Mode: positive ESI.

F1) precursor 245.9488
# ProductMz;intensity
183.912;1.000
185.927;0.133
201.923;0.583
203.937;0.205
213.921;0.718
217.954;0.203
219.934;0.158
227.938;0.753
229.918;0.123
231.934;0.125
Reads as inorganic or metal-containing ion. (p = 0.80). tR 154 s.

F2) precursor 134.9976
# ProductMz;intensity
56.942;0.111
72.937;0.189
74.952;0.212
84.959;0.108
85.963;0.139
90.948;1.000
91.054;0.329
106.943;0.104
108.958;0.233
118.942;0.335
Reads as inorganic or metal-containing ion. (p = 0.80). tR 155 s.

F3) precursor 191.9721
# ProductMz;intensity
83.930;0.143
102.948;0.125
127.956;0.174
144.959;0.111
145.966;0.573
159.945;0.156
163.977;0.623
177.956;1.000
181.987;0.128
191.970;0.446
Reads as inorganic or metal-containing ion. (p = 0.80). tR 155 s.

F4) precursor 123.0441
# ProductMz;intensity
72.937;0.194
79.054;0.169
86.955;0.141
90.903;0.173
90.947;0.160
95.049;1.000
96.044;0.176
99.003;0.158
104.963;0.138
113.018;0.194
Likely formula C7H6O2 ([M+H]+, ion C7H7O2+). tR 154 s.

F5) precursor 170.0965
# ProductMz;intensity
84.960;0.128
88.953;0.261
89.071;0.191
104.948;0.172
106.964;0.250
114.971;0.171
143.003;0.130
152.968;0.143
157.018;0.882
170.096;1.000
Tentative composition C12H12N+. Much of the strong signal is not assigned to this ion. tR 154 s.

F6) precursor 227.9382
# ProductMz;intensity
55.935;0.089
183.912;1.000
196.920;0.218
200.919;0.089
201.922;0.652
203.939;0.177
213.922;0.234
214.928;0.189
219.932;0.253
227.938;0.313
Reads as inorganic or metal-containing ion. (p = 0.80). tR 153 s.

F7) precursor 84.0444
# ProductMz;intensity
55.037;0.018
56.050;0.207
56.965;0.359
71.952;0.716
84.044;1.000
The ion is C4H6NO+. Possibly formed in the source. tR 154 s.

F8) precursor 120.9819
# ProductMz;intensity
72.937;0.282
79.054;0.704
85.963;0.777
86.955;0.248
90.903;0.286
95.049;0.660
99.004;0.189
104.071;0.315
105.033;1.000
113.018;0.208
Not annotated. tR 153 s.

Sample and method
Species: Mus musculus
MS platform: Q Exactive HF
Material: pancreatic islets
Title: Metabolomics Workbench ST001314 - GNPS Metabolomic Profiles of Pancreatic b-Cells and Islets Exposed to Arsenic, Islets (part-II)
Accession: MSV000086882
